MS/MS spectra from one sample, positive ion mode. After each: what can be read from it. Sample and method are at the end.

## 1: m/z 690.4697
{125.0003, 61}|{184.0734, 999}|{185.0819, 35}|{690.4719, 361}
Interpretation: A weak lead: PC 28:2;O, C36H68NO9P, [M+H]+. Eluted at 569 s.
Peak assignments: 690.4719 C36H69NO9P+ (precursor); 184.0734 C5H15NO4P+; 125.0003 C2H6O4P+

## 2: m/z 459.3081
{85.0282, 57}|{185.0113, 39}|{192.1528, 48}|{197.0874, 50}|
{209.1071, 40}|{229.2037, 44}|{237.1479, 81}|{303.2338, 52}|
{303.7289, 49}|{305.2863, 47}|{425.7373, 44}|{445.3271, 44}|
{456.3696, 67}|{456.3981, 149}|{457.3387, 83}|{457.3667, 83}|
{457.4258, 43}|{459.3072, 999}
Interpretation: By mass alone: 85.0282 C4H5O2+. Eluted at 575 s.

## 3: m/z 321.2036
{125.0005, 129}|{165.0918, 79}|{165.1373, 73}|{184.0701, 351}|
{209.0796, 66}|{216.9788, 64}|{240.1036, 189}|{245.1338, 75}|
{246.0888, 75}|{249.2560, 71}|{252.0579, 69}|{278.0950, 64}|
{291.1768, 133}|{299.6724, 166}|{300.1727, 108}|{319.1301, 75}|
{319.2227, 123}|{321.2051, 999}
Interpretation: No confident match or formula. Eluted at 482 s.

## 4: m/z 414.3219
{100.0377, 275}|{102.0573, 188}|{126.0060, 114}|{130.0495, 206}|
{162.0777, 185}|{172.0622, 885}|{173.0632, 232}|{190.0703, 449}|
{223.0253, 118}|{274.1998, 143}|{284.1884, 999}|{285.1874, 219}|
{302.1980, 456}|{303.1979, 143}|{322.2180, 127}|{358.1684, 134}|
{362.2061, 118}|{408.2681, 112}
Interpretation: Ion formula probably C23H44NO5+. Eluted at 588 s.

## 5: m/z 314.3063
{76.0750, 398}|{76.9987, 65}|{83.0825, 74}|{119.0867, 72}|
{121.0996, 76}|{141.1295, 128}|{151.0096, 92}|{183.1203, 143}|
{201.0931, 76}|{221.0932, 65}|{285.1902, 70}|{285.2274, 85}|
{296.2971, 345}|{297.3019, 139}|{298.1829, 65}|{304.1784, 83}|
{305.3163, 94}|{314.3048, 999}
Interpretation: The ion is C19H40NO2+. Eluted at 540 s.

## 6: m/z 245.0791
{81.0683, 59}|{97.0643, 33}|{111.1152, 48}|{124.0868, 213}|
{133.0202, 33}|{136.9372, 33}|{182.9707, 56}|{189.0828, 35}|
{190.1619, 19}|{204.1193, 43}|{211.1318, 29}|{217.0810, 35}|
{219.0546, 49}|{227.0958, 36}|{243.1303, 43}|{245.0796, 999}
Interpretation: Ion formula probably C12H14NaO4+. Another ion of the same compound would help confirm this. Eluted at 412 s.

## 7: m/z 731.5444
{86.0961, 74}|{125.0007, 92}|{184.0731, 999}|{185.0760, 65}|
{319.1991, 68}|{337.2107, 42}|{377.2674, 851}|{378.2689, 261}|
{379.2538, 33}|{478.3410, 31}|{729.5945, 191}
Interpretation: Ion formula probably C40H77NO8P+. What was isolated is the M+1 isotope of that ion. Eluted at 538 s.

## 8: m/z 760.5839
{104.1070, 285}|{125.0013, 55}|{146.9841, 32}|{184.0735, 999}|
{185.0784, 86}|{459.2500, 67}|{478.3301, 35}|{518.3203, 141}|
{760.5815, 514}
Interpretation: Probably PC 34:1, C42H82NO8P, as [M+H]+. Eluted at 437 s.
Peak assignments: 760.5815 C42H83NO8P+ (precursor); 184.0735 C5H15NO4P+; 104.1070 C5H14NO+

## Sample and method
Sample origin: Homo sapiens
Acquired on: maXis 4G
Preparation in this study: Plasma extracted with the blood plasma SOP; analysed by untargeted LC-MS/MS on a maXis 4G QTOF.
Sample: clinical group: liver cirrhosis; material: blood plasma
Dataset: Nobel twin study blood plasma
